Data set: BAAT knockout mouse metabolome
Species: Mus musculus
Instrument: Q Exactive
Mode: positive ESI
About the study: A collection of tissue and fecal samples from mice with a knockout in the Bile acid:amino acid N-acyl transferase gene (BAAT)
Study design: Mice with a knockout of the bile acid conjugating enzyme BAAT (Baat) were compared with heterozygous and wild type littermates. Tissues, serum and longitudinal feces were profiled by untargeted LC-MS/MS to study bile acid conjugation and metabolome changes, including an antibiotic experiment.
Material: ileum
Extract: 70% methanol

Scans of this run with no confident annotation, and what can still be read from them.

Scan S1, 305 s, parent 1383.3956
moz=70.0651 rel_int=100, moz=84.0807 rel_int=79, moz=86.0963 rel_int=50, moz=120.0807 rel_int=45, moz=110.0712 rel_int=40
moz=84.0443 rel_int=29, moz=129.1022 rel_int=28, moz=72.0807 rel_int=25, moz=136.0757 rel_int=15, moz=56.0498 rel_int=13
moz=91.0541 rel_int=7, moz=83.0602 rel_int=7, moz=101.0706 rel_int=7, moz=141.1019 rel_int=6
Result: By mass alone: 141.1019 C7H13N2O+, 136.0757 C8H10NO+, 129.1022 C6H13N2O+, 120.0807 C8H10N+, 110.0712 C5H8N3+, 101.0706 C4H9N2O+, 91.0541 C7H7+, 86.0963 C5H12N+, 84.0807 C5H10N+, 84.0443 C4H6NO+, 83.0602 C4H7N2+, 72.0807 C4H10N+, 70.0651 C4H8N+, 56.0498 C3H6N+.

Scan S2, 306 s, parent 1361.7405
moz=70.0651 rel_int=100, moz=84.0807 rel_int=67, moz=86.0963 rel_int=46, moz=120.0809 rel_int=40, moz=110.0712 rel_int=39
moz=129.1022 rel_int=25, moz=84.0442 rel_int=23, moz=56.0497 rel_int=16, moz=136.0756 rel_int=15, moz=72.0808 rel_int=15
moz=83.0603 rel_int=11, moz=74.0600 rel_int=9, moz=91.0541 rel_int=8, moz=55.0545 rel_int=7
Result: By mass alone: 136.0756 C8H10NO+, 129.1022 C6H13N2O+, 120.0809 C8H10N+, 110.0712 C5H8N3+, 91.0541 C7H7+, 86.0963 C5H12N+, 84.0807 C5H10N+, 84.0442 C4H6NO+, 83.0603 C4H7N2+, 74.0600 C3H8NO+, 72.0808 C4H10N+, 70.0651 C4H8N+, 56.0497 C3H6N+, 55.0545 C4H7+.

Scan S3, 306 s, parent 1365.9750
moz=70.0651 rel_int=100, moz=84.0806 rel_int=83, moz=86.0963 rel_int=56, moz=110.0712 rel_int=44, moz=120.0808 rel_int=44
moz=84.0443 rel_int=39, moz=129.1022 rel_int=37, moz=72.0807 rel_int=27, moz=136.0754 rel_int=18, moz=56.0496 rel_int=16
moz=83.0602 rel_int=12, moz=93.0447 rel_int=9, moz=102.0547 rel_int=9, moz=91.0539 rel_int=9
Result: By mass alone: 136.0754 C8H10NO+, 129.1022 C6H13N2O+, 120.0808 C8H10N+, 110.0712 C5H8N3+, 102.0547 C4H8NO2+, 93.0447 C5H5N2+, 91.0539 C7H7+, 86.0963 C5H12N+, 84.0806 C5H10N+, 84.0443 C4H6NO+, 83.0602 C4H7N2+, 72.0807 C4H10N+, 70.0651 C4H8N+, 56.0496 C3H6N+.
